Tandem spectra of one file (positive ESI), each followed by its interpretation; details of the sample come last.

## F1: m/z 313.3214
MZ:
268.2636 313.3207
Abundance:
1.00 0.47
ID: [M+H]+ of C19H40N2O; probably N-[3-(dimethylamino)propyl]tetradecanamide, CCCCCCCCCCCCCC(=O)NCCCN(C)C or a near isomer. Class: Fatty Acyls. tR 572 s.
Chance of each structure for C19H40N2O [M+H]+: 79% N-[3-(dimethylamino)propyl]tetradecanamide, CCCCCCCCCCCCCC(=O)NCCCN(C)C | 21% not listed
Peaks: 268.2636 = C17H34NO+ (C2H7N lost) | 313.3207 = C19H41N2O+ (precursor)

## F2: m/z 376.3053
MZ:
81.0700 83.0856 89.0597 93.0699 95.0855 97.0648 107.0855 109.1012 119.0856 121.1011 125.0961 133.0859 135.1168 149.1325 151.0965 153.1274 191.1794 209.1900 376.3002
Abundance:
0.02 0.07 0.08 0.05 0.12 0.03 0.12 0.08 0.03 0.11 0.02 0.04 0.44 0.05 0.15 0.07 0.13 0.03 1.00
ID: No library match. Candidate ion formulas, none certain: C20H42NO5+ (97% of fragment height). Under C20H42NO5+: main product ions: 191.1794 C14H23+, 153.1274 C10H17O+, 151.0965 C6H15O4+, 149.1325 C11H17+, 135.1168 C10H15+, 125.0961 C8H13O+, 121.1011 C9H13+, 119.0856 C9H11+, 109.1012 C8H13+, 107.0855 C8H11+, 97.0648 C6H9O+, 95.0855 C7H11+, 93.0699 C7H9+, 83.0856 C6H11+, 81.0700 C6H9+. tR 595 s.

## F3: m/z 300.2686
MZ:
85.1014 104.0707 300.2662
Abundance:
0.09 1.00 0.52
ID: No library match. Formula: undetermined. Small ions: 85.1014 C6H13+. tR 592 s.

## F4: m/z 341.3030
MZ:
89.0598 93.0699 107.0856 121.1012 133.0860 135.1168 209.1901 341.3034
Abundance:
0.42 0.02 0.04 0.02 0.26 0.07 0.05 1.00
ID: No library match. Formula: undetermined. Small ions: 135.1168 C10H15+, 133.0860 C6H13O3+, 121.1012 C9H13+, 107.0856 C8H11+, 89.0598 C4H9O2+. tR 586 s.

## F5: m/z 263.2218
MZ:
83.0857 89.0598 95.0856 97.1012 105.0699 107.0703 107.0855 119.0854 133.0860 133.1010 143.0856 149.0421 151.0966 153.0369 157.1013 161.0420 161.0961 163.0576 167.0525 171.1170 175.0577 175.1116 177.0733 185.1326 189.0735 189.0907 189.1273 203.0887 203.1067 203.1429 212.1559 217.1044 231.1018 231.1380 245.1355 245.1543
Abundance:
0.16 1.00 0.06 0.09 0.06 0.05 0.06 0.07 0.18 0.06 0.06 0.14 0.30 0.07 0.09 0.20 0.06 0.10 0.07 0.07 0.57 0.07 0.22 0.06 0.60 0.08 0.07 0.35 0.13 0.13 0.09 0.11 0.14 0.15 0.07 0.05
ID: Composition C14H31O4+; not identified further. This scan alone may not settle the call. tR 579 s.

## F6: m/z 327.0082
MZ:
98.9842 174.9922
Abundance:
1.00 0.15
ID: Ion formula probably C9H19Cl3O4P+. Class: Organic phosphoric acids and derivatives. tR 571 s.
Chance of each structure for C9H18Cl3O4P [M+H]+: 30% Tris(1-chloro-2-propyl)phosphate, CC(CCl)OP(=O)(OC(C)CCl)OC(C)CCl | 70% not listed

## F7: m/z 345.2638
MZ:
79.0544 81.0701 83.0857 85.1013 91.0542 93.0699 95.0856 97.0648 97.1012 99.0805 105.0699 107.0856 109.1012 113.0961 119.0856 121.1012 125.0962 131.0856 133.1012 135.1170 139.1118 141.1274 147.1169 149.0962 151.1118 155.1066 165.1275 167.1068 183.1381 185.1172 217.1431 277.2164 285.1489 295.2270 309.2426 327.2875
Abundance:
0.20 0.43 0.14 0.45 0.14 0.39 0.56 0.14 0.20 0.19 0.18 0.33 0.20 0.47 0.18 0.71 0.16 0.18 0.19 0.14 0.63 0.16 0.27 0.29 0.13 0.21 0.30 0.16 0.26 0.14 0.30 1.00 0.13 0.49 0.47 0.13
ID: A weak lead: FA 18:1;O3 methyl ester, C19H36O5, [M+H]+. tR 580 s.
Peaks: 79.0544 = C6H7+ | 81.0701 = C6H9+ | 83.0857 = C6H11+ | 85.1013 = C6H13+ | 91.0542 = C7H7+ | 93.0699 = C7H9+ | 95.0856 = C7H11+ | 97.0648 = C6H9O+ | 97.1012 = C7H13+ | 99.0805 = C6H11O+ | 105.0699 = C8H9+ | 107.0856 = C8H11+ | 109.1012 = C8H13+ | 113.0961 = C7H13O+ | 119.0856 = C9H11+ | 121.1012 = C9H13+ | 125.0962 = C8H13O+ | 131.0856 = C10H11+ | 133.1012 = C10H13+ | 135.1170 = C10H15+ | 139.1118 = C9H15O+ | 141.1274 = C9H17O+ | 147.1169 = C11H15+ (C8H22O5 lost) | 149.0962 = C10H13O+ (C9H24O4 lost) | 151.1118 = C10H15O+ (C9H22O4 lost) | 155.1066 = C9H15O2+ (C10H22O3 lost) | 165.1275 = C11H17O+ (C8H20O4 lost) | 167.1068 = C10H15O2+ (C9H22O3 lost) | 183.1381 = C11H19O2+ (C8H18O3 lost) | 185.1172 = C10H17O3+ (C9H20O2 lost) | 217.1431 = C11H21O4+ (C8H16O lost) | 277.2164 = C18H29O2+ (CH8O3 lost) | 295.2270 = C18H31O3+ (CH6O2 lost) | 309.2426 = C19H33O3+ (2 H2O lost)

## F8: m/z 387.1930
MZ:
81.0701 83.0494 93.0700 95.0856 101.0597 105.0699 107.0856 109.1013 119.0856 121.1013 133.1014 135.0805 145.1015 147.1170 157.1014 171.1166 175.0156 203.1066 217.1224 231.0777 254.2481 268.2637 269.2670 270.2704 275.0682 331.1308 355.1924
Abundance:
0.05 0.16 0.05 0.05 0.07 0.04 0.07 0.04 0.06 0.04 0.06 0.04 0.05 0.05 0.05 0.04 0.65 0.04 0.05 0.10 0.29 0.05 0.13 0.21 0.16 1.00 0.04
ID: Ion C21H27N2O5+, likely [M+H]+ of C21H26N2O5; structure open. tR 580 s.

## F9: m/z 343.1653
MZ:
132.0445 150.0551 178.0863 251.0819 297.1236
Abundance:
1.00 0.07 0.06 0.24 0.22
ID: Tentatively CCOC(=O)Nc1ccccc1Cc1ccccc1NC(=O)OCC or a related isomer (C19H22N2O4, [M+H]+). Class: Benzene and substituted derivatives. tR 577 s.
Chance of each structure for C19H22N2O4 [M+H]+: 32% CCOC(=O)Nc1ccccc1Cc1ccccc1NC(=O)OCC | 26% CCOC(=O)Nc1ccc(Cc2ccc(NC(=O)OCC)cc2)cc1 | 6% CCOC(=O)Nc1ccc(Cc2ccccc2NC(=O)OCC)cc1 | 36% not listed
Peaks: 132.0445 = C8H6NO+ | 150.0551 = C8H8NO2+ (C11H15NO2 lost) | 178.0863 = C10H12NO2+ (C9H11NO2 lost) | 297.1236 = C17H17N2O3+ (C2H6O lost)

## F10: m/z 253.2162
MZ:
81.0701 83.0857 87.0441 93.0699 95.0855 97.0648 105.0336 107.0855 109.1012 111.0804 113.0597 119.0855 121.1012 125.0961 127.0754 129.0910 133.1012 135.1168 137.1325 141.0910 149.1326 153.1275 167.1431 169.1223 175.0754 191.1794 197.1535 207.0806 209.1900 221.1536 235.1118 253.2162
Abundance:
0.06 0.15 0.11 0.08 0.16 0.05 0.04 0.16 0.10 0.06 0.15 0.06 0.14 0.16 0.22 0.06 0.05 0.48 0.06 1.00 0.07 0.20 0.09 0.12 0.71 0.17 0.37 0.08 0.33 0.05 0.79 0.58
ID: Ion formula probably C16H29O2+. tR 591 s.
Peaks: 81.0701 = C6H9+ (C10H20O2 lost) | 83.0857 = C6H11+ (C10H18O2 lost) | 87.0441 = C4H7O2+ (C12H22 lost) | 93.0699 = C7H9+ (C9H20O2 lost) | 95.0855 = C7H11+ (C9H18O2 lost) | 97.0648 = C6H9O+ (C10H20O lost) | 107.0855 = C8H11+ (C8H18O2 lost) | 109.1012 = C8H13+ (C8H16O2 lost) | 111.0804 = C7H11O+ (C9H18O lost) | 113.0597 = C6H9O2+ (C10H20 lost) | 119.0855 = C9H11+ (C7H18O2 lost) | 121.1012 = C9H13+ (C7H16O2 lost) | 125.0961 = C8H13O+ (C8H16O lost) | 127.0754 = C7H11O2+ (C9H18 lost) | 129.0910 = C7H13O2+ (C9H16 lost) | 133.1012 = C10H13+ (C6H16O2 lost) | 135.1168 = C10H15+ (C6H14O2 lost) | 137.1325 = C10H17+ (C6H12O2 lost) | 141.0910 = C8H13O2+ (C8H16 lost) | 149.1326 = C11H17+ (C5H12O2 lost) | 153.1275 = C10H17O+ (C6H12O lost) | 167.1431 = C11H19O+ (C5H10O lost) | 169.1223 = C10H17O2+ (C6H12 lost) | 191.1794 = C14H23+ (C2H6O2 lost) | 197.1535 = C12H21O2+ (C4H8 lost) | 209.1900 = C14H25O+ (C2H4O lost) | 253.2162 = C16H29O2+ (precursor)

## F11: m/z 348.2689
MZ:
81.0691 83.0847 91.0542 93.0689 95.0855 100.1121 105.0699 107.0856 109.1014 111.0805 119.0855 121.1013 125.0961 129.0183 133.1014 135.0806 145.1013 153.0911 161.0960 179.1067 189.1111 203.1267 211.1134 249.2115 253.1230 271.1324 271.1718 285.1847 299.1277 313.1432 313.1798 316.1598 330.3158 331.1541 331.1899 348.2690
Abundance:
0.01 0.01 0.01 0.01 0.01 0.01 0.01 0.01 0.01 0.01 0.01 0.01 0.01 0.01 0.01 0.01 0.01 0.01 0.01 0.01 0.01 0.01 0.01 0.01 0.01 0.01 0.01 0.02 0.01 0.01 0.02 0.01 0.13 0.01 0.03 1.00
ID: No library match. Formula: undetermined. Small ions: 133.1014 C10H13+, 129.0183 C5H5O4+, 125.0961 C8H13O+, 121.1013 C9H13+, 119.0855 C9H11+, 111.0805 C7H11O+, 109.1014 C8H13+, 107.0856 C8H11+, 100.1121 C6H14N+, 95.0855 C7H11+, 91.0542 C7H7+. tR 581 s.

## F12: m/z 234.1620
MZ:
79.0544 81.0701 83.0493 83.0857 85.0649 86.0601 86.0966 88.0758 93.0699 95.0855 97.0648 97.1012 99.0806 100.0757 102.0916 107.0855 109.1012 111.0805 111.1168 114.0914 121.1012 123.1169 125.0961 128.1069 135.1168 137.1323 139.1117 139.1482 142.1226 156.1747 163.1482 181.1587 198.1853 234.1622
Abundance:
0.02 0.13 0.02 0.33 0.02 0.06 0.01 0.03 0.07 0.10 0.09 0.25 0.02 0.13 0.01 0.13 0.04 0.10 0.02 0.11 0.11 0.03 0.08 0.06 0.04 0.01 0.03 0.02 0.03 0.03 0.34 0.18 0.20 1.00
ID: Ion formula probably C12H25ClNO+. tR 592 s.
Peaks: 79.0544 = C6H7+ (C6H18ClNO lost) | 81.0701 = C6H9+ (C6H16ClNO lost) | 83.0493 = C5H7O+ (C7H18ClN lost) | 83.0857 = C6H11+ (C6H14ClNO lost) | 85.0649 = C5H9O+ (C7H16ClN lost) | 86.0601 = C4H8NO+ (C8H17Cl lost) | 86.0966 = C5H12N+ (C7H13ClO lost) | 88.0758 = C4H10NO+ (C8H15Cl lost) | 93.0699 = C7H9+ (C5H16ClNO lost) | 95.0855 = C7H11+ (C5H14ClNO lost) | 97.0648 = C6H9O+ (C6H16ClN lost) | 97.1012 = C7H13+ (C5H12ClNO lost) | 99.0806 = C6H11O+ (C6H14ClN lost) | 100.0757 = C5H10NO+ (C7H15Cl lost) | 102.0916 = C5H12NO+ (C7H13Cl lost) | 107.0855 = C8H11+ (C4H14ClNO lost) | 109.1012 = C8H13+ (C4H12ClNO lost) | 111.0805 = C7H11O+ (C5H14ClN lost) | 111.1168 = C8H15+ (C4H10ClNO lost) | 114.0914 = C6H12NO+ (C6H13Cl lost) | 121.1012 = C9H13+ (C3H12ClNO lost) | 123.1169 = C9H15+ (C3H10ClNO lost) | 125.0961 = C8H13O+ (C4H12ClN lost) | 128.1069 = C7H14NO+ (C5H11Cl lost) | 137.1323 = C10H17+ (C2H8ClNO lost) | 139.1482 = C10H19+ (C2H6ClNO lost) | 142.1226 = C8H16NO+ (C4H9Cl lost) | 156.1747 = C10H22N+ (C2H3ClO lost) | 198.1853 = C12H24NO+ (HCl lost) | 234.1622 = C12H25ClNO+ (precursor)

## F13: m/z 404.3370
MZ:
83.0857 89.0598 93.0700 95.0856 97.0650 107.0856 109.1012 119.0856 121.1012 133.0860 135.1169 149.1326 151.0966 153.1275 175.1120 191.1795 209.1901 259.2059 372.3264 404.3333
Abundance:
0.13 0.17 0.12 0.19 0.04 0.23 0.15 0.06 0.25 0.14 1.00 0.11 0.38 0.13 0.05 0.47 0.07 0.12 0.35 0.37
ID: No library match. Candidate ion formulas, none certain: C22H46NO5+ (89% of fragment height). Under C22H46NO5+: main product ions: 209.1901 C14H25O+, 191.1795 C14H23+, 175.1120 C12H15O+, 153.1275 C10H17O+, 151.0966 C6H15O4+, 149.1326 C11H17+, 135.1169 C10H15+, 121.1012 C9H13+, 119.0856 C9H11+, 109.1012 C8H13+, 107.0856 C8H11+, 97.0650 C6H9O+, 95.0856 C7H11+, 93.0700 C7H9+, 83.0857 C6H11+. tR 589 s.

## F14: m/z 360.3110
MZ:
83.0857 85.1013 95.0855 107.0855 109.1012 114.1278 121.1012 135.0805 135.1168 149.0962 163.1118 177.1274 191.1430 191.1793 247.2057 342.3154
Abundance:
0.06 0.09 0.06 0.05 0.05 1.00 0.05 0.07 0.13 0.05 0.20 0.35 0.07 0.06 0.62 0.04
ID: Ion formula probably C20H42NO4+. This scan alone may not settle the call. tR 584 s.
Peaks: 83.0857 = C6H11+ | 85.1013 = C6H13+ | 95.0855 = C7H11+ | 107.0855 = C8H11+ | 109.1012 = C8H13+ | 121.1012 = C9H13+ | 135.0805 = C9H11O+ | 135.1168 = C10H15+ | 149.0962 = C10H13O+ | 163.1118 = C11H15O+ (C9H27NO3 lost) | 177.1274 = C12H17O+ (C8H25NO3 lost) | 191.1430 = C13H19O+ (C7H23NO3 lost) | 191.1793 = C14H23+ (C6H19NO4 lost) | 247.2057 = C17H27O+ (C3H15NO3 lost)

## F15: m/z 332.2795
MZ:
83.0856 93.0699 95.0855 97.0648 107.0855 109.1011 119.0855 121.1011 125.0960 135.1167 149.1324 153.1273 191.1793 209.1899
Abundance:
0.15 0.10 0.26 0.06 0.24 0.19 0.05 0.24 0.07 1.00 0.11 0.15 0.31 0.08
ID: Ion C18H38NO4+, likely [M+NH4]+ of C18H34O4; structure open. tR 589 s.
Chance of each structure for C18H34O4 [M+NH4]+: 29% CC(C)CC(C)(C#CC(C)(CC(C)C)OCCO)OCCO | 71% not listed
Peaks: 83.0856 = C6H11+ | 93.0699 = C7H9+ | 95.0855 = C7H11+ | 97.0648 = C6H9O+ | 107.0855 = C8H11+ | 109.1011 = C8H13+ | 119.0855 = C9H11+ | 121.1011 = C9H13+ | 125.0960 = C8H13O+ | 135.1167 = C10H15+ (C8H23NO4 lost) | 149.1324 = C11H17+ (C7H21NO4 lost) | 153.1273 = C10H17O+ (C8H21NO3 lost)

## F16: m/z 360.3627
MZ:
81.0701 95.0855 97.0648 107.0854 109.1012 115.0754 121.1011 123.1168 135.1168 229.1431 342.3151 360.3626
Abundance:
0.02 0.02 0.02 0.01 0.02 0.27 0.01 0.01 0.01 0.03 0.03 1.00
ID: Ion formula probably C25H46N+. The call may need more than this one scan. tR 600 s.

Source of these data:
Source given for the study: environmental samples
Acquired on: Q Exactive
Study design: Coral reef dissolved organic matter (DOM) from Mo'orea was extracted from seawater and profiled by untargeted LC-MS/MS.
Method: Q Exactive LC-MS/MS, PPL extract
Setting: coral reef, Mo'orea
Material: seawater DOM (PPL extract)
Data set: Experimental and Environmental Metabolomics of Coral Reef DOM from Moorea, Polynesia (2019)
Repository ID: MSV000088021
